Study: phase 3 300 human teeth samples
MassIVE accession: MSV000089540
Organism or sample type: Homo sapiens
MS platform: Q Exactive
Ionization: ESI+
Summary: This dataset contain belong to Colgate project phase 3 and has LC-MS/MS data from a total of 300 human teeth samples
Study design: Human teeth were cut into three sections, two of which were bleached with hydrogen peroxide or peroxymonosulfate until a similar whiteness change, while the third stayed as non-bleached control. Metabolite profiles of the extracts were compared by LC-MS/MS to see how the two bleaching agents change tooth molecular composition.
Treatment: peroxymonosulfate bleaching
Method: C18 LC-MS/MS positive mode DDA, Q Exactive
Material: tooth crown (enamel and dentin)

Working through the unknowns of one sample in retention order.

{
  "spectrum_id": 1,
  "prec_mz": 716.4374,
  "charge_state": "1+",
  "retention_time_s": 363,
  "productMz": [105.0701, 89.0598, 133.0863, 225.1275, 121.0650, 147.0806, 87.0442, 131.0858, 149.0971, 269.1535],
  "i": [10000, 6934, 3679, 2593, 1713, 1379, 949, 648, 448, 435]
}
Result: Best ion formula, uncertain: C40H62NO10+.
Peak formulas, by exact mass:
87.0442 C4H7O2+
105.0701 C8H9+
121.0650 C8H9O+
131.0858 C10H11+
147.0806 C10H11O+
149.0971 C10H13O+
225.1275 C16H17O+
269.1535 C18H21O2+

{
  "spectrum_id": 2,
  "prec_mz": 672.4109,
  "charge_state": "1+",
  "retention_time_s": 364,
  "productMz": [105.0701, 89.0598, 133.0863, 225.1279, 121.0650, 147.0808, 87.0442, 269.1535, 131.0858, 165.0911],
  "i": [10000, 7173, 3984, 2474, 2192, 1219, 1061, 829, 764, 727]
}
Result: Candidate ion formulas, none certain: C38H58NO9+ (score 0.58, explains 93%). If C38H58NO9+: fragments: 269.1535 C18H21O2+, 225.1279 C16H17O+, 165.0911 C10H13O2+, 147.0808 C10H11O+, 131.0858 C10H11+, 121.0650 C8H9O+, 105.0701 C8H9+, 87.0442 C4H7O2+. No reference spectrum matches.

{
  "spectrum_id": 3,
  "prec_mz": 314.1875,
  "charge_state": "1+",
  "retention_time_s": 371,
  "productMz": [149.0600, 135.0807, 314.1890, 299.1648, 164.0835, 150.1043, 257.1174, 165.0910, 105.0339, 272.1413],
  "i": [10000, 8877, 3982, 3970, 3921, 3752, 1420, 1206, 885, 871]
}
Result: By mass alone: 135.0807 C9H11O+. No formula scored well. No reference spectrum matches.

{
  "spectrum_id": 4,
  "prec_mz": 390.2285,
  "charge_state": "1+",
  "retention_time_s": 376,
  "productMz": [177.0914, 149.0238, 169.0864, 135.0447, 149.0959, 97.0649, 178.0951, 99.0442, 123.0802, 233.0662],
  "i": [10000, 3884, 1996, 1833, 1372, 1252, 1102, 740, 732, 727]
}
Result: Best ion formula, uncertain: C22H32NO5+.
Peak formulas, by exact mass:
97.0649 C6H9O+
99.0442 C5H7O2+
135.0447 C8H7O2+
149.0238 C8H5O3+
149.0959 C10H13O+
169.0864 C9H13O3+
177.0914 C11H13O2+
Ranked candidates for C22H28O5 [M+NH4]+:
Pyrethrin II, C=CC=CCC1=C(C)C(OC(=O)C2C(C=C(C)C(=O)OC)C2(C)C)CC1=O (14%)
not listed (86%)

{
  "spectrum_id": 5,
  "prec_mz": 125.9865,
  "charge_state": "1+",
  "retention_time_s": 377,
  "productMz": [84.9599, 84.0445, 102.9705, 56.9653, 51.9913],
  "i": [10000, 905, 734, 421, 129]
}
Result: Likely calcium adduct ion: CaC3H4NO2+.

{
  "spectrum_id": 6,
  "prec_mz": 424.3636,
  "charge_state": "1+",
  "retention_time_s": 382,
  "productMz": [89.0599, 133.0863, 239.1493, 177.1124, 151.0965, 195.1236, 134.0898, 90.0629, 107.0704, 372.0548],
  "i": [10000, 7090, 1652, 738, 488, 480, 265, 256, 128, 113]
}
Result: Likely Laureth-5, CCCCCCCCCCCCOCCOCCOCCOCCOCCO or a close isomer (C22H46O6, [M+NH4]+). Class: Organooxygen compounds.
Peak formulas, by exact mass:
151.0965 C6H15O4+
195.1236 C8H19O5+
239.1493 C10H23O6+
Ranked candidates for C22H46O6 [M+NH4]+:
Laureth-5, CCCCCCCCCCCCOCCOCCOCCOCCOCCO (49%)
CCCCCCCCCCC(C)OCCOCCOCCOCCOCCO (17%)
CCCCCCCCCC(CC)OCCOCCOCCOCCOCCO (9%)
CCCCCCCC(CCCC)OCCOCCOCCOCCOCCO (4%)
not listed (21%)

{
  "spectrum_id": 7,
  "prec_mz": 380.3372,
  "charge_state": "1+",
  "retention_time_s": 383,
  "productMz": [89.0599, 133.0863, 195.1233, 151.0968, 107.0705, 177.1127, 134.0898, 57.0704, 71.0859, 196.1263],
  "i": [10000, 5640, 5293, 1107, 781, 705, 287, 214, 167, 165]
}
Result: Tentatively 3,6,9,12-Tetraoxatetracosan-1-ol, CCCCCCCCCCCCOCCOCCOCCOCCO or a related isomer (C20H42O5, [M+NH4]+).
Peak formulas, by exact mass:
107.0705 C4H11O3+
151.0968 C6H15O4+
195.1233 C8H19O5+
Ranked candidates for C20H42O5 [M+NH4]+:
3,6,9,12-Tetraoxatetracosan-1-ol, CCCCCCCCCCCCOCCOCCOCCOCCO (69%)
2-[2-[2-(2-dodecan-2-yloxyethoxy)ethoxy]ethoxy]ethanol, CCCCCCCCCCC(C)OCCOCCOCCOCCO (9%)
2-[2-[2-(2-dodecan-3-yloxyethoxy)ethoxy]ethoxy]ethanol, CCCCCCCCCC(CC)OCCOCCOCCOCCO (6%)
not listed (16%)

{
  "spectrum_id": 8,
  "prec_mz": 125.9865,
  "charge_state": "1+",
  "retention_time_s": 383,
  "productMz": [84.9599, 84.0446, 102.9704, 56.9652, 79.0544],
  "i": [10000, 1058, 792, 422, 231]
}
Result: Likely calcium adduct ion: CaC3H4NO2+.

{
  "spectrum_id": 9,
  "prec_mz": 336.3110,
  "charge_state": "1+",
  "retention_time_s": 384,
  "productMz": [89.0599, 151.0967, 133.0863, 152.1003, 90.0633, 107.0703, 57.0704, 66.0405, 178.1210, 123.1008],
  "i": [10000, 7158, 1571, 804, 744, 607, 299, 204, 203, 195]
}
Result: Likely Triethylene Glycol Monododecyl Ether, CCCCCCCCCCCCOCCOCCOCCO or a close isomer (C18H38O4, [M+NH4]+). Class: Organooxygen compounds.
Peak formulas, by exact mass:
107.0703 C4H11O3+
151.0967 C6H15O4+
Ranked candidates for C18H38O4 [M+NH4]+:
Triethylene Glycol Monododecyl Ether, CCCCCCCCCCCCOCCOCCOCCO (78%)
2-[2-(2-dodecan-2-yloxyethoxy)ethoxy]ethanol, CCCCCCCCCCC(C)OCCOCCOCCO (5%)
2-[2-(2-dodecan-3-yloxyethoxy)ethoxy]ethanol, CCCCCCCCCC(CC)OCCOCCOCCO (4%)
not listed (13%)

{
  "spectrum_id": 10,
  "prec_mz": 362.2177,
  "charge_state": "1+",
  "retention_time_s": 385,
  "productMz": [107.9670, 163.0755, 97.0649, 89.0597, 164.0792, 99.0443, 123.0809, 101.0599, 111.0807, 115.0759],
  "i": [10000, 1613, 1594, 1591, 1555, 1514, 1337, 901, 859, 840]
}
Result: Best ion formula, uncertain: C17H32NO7+. Much of the strong signal is not assigned to this ion.

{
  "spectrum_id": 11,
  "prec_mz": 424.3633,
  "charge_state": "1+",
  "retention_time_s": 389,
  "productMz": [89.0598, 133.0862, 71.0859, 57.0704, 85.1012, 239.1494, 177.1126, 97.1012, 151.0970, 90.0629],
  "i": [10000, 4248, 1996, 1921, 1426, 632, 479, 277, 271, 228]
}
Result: Tentatively Laureth-5, CCCCCCCCCCCCOCCOCCOCCOCCOCCO or a related isomer (C22H46O6, [M+NH4]+). Class: Organooxygen compounds.
Peak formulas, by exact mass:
57.0704 C4H9+
71.0859 C5H11+
85.1012 C6H13+
239.1494 C10H23O6+
Ranked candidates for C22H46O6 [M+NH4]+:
Laureth-5, CCCCCCCCCCCCOCCOCCOCCOCCOCCO (69%)
CCCCCC(C)CCCCCOCCOCCOCCOCCOCCO (7%)
CCCCCCCCC(C)CCOCCOCCOCCOCCOCCO (6%)
CCCCCCC(C)CCCCOCCOCCOCCOCCOCCO (3%)
not listed (15%)

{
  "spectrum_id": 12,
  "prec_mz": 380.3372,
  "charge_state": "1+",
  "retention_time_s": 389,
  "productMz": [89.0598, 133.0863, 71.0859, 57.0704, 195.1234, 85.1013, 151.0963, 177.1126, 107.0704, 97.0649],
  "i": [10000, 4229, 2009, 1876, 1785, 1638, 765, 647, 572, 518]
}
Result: Likely 3,6,9,12-Tetraoxatetracosan-1-ol, CCCCCCCCCCCCOCCOCCOCCOCCO or a close isomer (C20H42O5, [M+NH4]+).
Peak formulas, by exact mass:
57.0704 C4H9+
71.0859 C5H11+
85.1013 C6H13+
97.0649 C6H9O+
107.0704 C4H11O3+
151.0963 C6H15O4+
195.1234 C8H19O5+
Ranked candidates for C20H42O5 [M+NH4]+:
3,6,9,12-Tetraoxatetracosan-1-ol, CCCCCCCCCCCCOCCOCCOCCOCCO (81%)
2-[2-[2-[2-(5-methylundecoxy)ethoxy]ethoxy]ethoxy]ethanol, CCCCCCC(C)CCCCOCCOCCOCCOCCO (5%)
not listed (14%)

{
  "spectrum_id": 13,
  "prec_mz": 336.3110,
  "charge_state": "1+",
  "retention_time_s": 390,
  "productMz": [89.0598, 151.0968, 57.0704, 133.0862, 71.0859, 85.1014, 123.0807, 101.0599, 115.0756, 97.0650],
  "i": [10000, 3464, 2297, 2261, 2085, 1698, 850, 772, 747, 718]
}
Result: Likely Triethylene Glycol Monododecyl Ether, CCCCCCCCCCCCOCCOCCOCCO or a close isomer (C18H38O4, [M+NH4]+). Class: Organooxygen compounds.
Peak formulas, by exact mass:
57.0704 C4H9+
71.0859 C5H11+
85.1014 C6H13+
97.0650 C6H9O+
101.0599 C5H9O2+
115.0756 C6H11O2+
151.0968 C6H15O4+
Ranked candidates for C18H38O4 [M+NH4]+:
Triethylene Glycol Monododecyl Ether, CCCCCCCCCCCCOCCOCCOCCO (72%)
2-[2-(2-dodecan-2-yloxyethoxy)ethoxy]ethanol, CCCCCCCCCCC(C)OCCOCCOCCO (5%)
2-[2-(2-dodecan-3-yloxyethoxy)ethoxy]ethanol, CCCCCCCCCC(CC)OCCOCCOCCO (4%)
not listed (19%)

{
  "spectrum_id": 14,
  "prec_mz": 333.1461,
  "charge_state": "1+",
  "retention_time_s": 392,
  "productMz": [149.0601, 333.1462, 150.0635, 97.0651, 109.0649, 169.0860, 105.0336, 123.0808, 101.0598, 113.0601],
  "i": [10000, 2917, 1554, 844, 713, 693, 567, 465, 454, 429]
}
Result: Ion C20H22NaO3+, likely [M+Na]+ of C20H22O3; structure open. Another ion of the same compound would help confirm this.
Peak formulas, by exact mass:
97.0651 C6H9O+
101.0598 C5H9O2+
105.0336 C7H5O+
109.0649 C7H9O+
113.0601 C6H9O2+
149.0601 C9H9O2+
169.0860 C9H13O3+
333.1462 precursor

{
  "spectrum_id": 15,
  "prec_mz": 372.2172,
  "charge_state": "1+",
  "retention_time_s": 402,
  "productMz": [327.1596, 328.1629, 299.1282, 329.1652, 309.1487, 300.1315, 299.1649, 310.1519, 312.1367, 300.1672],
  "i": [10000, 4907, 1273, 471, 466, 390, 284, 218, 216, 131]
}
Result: Best ion formula, uncertain: C22H30NO4+.
Peak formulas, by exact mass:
299.1282 C18H19O4+
309.1487 C20H21O3+
327.1596 C20H23O4+

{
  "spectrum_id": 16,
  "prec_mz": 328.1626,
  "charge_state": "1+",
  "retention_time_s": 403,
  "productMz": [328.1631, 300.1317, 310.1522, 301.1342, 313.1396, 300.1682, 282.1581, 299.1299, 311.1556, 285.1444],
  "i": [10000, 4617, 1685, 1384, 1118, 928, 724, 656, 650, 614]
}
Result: The ion is C20H23O4+. What was isolated is the M+1 isotope of that ion.

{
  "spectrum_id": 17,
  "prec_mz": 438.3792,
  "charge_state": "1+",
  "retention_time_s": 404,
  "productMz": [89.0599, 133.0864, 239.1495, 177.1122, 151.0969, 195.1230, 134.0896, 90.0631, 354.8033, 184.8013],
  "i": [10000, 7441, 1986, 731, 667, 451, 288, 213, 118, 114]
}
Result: Ion C23H52NO6+, likely [M+NH4]+ of C23H48O6; structure open. Class: Organooxygen compounds.
Peak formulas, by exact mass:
151.0969 C6H15O4+
195.1230 C8H19O5+
239.1495 C10H23O6+
Ranked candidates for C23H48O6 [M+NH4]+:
2-[2-[2-[2-(2-tridecoxyethoxy)ethoxy]ethoxy]ethoxy]ethanol, CCCCCCCCCCCCCOCCOCCOCCOCCOCCO (13%)
CCCCCCCCCCCC(C)OCCOCCOCCOCCOCCO (in silico) (8%)
CCCCCCCC(CCCCC)OCCOCCOCCOCCOCCO (3%)
not listed (76%)

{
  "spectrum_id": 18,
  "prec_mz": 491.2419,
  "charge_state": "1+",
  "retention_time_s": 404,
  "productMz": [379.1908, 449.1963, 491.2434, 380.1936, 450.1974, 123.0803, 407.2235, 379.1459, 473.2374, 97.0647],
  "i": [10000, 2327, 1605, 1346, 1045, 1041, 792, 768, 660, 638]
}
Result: Losses from the precursor: C3H6 to 449.1963. By mass alone: 97.0647 C6H9O+. No formula scored well. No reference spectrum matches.

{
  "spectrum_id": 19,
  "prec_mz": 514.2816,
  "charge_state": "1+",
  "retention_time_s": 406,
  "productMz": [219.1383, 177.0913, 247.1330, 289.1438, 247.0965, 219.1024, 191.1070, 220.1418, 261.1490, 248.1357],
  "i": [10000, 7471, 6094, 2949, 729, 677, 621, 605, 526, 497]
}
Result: Best ion formula, uncertain: C29H40NO7+.
Peak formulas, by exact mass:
177.0913 C11H13O2+
191.1070 C12H15O2+
219.1024 C13H15O3+
219.1383 C14H19O2+
247.0965 C14H15O4+
247.1330 C15H19O3+
261.1490 C16H21O3+
289.1438 C17H21O4+
Ranked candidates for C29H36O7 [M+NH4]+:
CCCc1c(OCCCOc2ccc(C(C)=O)c(O)c2CC2CC2)ccc2c1OC(C(=O)OC)CC2 (4%)
C=CCc1c(OCCCOc2ccc3c(c2CCC)OC(C(=O)OC)CC3)ccc(C(C)=O)c1OC (4%)
CCCc1c(OCCCOc2ccc(C(C)=O)c(OC)c2CC2CC2)ccc2c1OC(C(=O)O)CC2 (3%)
not listed (89%)

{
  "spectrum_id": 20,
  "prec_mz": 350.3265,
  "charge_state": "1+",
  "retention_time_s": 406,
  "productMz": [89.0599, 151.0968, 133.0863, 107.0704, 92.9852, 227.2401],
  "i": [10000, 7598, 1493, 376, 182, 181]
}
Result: Tentatively 2-[2-(2-tridecoxyethoxy)ethoxy]ethanol, CCCCCCCCCCCCCOCCOCCOCCO or a related isomer (C19H40O4, [M+NH4]+). Class: Organooxygen compounds.
Peak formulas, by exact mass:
151.0968 C6H15O4+
Ranked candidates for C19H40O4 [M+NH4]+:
2-[2-(2-tridecoxyethoxy)ethoxy]ethanol, CCCCCCCCCCCCCOCCOCCOCCO (50%)
2-[2-(2-tridecan-2-yloxyethoxy)ethoxy]ethanol, CCCCCCCCCCCC(C)OCCOCCOCCO (9%)
not listed (41%)

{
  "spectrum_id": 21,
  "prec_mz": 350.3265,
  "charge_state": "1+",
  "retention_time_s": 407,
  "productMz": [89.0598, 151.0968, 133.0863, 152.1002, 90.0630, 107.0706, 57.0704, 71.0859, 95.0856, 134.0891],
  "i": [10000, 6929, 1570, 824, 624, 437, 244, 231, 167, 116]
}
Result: Tentatively 2-[2-(2-tridecoxyethoxy)ethoxy]ethanol, CCCCCCCCCCCCCOCCOCCOCCO or a related isomer (C19H40O4, [M+NH4]+). Class: Organooxygen compounds.
Peak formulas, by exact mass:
107.0706 C4H11O3+
151.0968 C6H15O4+
Ranked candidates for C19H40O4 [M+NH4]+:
2-[2-(2-tridecoxyethoxy)ethoxy]ethanol, CCCCCCCCCCCCCOCCOCCOCCO (50%)
2-[2-(2-tridecan-2-yloxyethoxy)ethoxy]ethanol, CCCCCCCCCCCC(C)OCCOCCOCCO (9%)
not listed (41%)

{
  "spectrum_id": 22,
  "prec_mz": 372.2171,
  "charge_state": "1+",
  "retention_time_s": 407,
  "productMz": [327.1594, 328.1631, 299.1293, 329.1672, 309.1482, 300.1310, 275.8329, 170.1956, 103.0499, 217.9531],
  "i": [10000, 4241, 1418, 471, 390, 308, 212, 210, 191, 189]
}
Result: Best ion formula, uncertain: C22H30NO4+.
Peak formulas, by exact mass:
299.1293 C18H19O4+
327.1594 C20H23O4+

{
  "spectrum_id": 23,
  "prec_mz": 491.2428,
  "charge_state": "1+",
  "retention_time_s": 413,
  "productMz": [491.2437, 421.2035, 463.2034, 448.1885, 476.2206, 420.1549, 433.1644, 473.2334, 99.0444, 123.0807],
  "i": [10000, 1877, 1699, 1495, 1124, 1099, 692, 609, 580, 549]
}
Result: Losses from the precursor: H2O to 473.2334. By mass alone: 99.0444 C5H7O2+. No formula scored well. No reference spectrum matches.

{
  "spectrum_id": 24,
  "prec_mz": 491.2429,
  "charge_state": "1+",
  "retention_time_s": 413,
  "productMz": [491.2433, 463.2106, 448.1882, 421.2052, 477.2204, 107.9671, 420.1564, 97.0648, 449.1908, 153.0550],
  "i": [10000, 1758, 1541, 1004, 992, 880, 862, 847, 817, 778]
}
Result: Losses from the precursor: C2H4 to 463.2106. By mass alone: 153.0550 C8H9O3+, 97.0648 C6H9O+. No formula scored well. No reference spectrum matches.

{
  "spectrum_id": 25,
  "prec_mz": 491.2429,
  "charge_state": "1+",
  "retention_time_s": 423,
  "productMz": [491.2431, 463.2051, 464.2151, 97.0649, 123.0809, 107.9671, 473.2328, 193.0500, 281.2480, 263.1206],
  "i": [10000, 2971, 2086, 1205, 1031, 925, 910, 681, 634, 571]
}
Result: Losses from the precursor: H2O to 473.2328. By mass alone: 97.0649 C6H9O+. No formula scored well. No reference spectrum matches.

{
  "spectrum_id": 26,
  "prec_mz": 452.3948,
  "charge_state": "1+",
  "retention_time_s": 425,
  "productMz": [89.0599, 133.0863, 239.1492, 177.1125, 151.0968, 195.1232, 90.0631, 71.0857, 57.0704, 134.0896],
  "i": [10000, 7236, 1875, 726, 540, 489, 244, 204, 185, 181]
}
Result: Likely CCCCCCCCCCCCCCOCCOCCOCCOCCOCCO or a close isomer (C24H50O6, [M+NH4]+). Class: Organooxygen compounds.
Peak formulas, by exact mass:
151.0968 C6H15O4+
195.1232 C8H19O5+
239.1492 C10H23O6+
Ranked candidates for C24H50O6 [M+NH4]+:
CCCCCCCCCCCCCCOCCOCCOCCOCCOCCO (74%)
not listed (26%)

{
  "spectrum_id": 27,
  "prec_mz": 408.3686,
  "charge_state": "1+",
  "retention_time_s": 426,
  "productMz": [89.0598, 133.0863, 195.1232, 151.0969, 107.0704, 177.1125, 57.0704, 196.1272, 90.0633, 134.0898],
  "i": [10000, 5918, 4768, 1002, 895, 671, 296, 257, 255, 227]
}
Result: Tentatively 2-[2-[2-(2-tetradecoxyethoxy)ethoxy]ethoxy]ethanol, CCCCCCCCCCCCCCOCCOCCOCCOCCO or a related isomer (C22H46O5, [M+NH4]+). Class: Organooxygen compounds.
Peak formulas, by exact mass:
107.0704 C4H11O3+
151.0969 C6H15O4+
195.1232 C8H19O5+
Ranked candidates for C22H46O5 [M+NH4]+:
2-[2-[2-(2-tetradecoxyethoxy)ethoxy]ethoxy]ethanol, CCCCCCCCCCCCCCOCCOCCOCCOCCO (65%)
not listed (35%)

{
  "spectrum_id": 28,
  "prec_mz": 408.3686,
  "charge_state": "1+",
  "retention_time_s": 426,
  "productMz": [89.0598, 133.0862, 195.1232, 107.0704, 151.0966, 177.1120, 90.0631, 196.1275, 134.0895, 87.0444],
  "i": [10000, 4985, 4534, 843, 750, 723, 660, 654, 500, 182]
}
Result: Tentatively 2-[2-[2-(2-tetradecoxyethoxy)ethoxy]ethoxy]ethanol, CCCCCCCCCCCCCCOCCOCCOCCOCCO or a related isomer (C22H46O5, [M+NH4]+).
Peak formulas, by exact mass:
107.0704 C4H11O3+
151.0966 C6H15O4+
195.1232 C8H19O5+
Ranked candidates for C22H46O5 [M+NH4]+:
2-[2-[2-(2-tetradecoxyethoxy)ethoxy]ethoxy]ethanol, CCCCCCCCCCCCCCOCCOCCOCCOCCO (65%)
not listed (35%)

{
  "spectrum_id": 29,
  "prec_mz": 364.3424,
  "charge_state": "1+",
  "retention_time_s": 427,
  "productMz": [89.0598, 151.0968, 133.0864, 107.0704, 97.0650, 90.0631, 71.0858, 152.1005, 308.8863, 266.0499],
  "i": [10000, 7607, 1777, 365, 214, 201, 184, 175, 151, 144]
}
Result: Tentatively 2-[2-(2-tetradecoxyethoxy)ethoxy]ethanol, CCCCCCCCCCCCCCOCCOCCOCCO or a related isomer (C20H42O4, [M+NH4]+). Class: Organooxygen compounds.
Peak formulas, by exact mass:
151.0968 C6H15O4+
Ranked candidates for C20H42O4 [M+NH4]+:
2-[2-(2-tetradecoxyethoxy)ethoxy]ethanol, CCCCCCCCCCCCCCOCCOCCOCCO (59%)
not listed (41%)

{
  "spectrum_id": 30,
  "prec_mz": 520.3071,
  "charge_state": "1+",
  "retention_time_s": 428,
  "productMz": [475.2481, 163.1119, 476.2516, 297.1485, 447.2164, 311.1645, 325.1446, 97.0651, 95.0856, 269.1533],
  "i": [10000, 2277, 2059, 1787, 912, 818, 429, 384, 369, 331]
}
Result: Losses from the precursor: C2H7N to 475.2481. By mass alone: 163.1119 C11H15O+. Candidate ion formulas, none certain: C32H42NO5+ (score 0.48, explains 68%). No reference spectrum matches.

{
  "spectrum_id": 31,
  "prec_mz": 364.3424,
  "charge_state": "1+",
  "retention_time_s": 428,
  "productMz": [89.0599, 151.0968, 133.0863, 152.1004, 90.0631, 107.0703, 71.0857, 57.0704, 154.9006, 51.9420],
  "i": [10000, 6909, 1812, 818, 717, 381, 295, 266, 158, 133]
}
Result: Tentatively 2-[2-(2-tetradecoxyethoxy)ethoxy]ethanol, CCCCCCCCCCCCCCOCCOCCOCCO or a related isomer (C20H42O4, [M+NH4]+). Class: Organooxygen compounds.
Peak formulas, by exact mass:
151.0968 C6H15O4+
Ranked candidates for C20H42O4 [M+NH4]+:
2-[2-(2-tetradecoxyethoxy)ethoxy]ethanol, CCCCCCCCCCCCCCOCCOCCOCCO (59%)
not listed (41%)

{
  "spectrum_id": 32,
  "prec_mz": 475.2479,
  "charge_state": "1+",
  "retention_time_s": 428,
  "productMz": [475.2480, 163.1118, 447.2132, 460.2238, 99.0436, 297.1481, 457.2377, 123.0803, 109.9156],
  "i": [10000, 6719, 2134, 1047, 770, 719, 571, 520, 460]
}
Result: Candidate ion formulas, none certain: C23H40O8P+ (score 0.24, explains 83%). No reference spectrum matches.

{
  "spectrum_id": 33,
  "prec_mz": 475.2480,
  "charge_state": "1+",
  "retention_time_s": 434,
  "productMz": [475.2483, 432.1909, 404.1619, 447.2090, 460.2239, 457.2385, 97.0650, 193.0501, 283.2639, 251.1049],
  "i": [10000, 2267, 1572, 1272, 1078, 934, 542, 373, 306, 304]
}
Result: Losses from the precursor: H2O to 457.2385. By mass alone: 97.0650 C6H9O+. No formula scored well. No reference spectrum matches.

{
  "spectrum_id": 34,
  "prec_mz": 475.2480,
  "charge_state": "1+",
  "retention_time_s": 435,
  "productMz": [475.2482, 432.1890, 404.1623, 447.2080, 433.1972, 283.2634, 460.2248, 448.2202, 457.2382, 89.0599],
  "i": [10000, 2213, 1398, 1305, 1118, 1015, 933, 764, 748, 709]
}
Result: Losses from the precursor: H2O to 457.2382. By mass alone: 89.0599 C4H9O2+. No formula scored well. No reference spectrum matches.
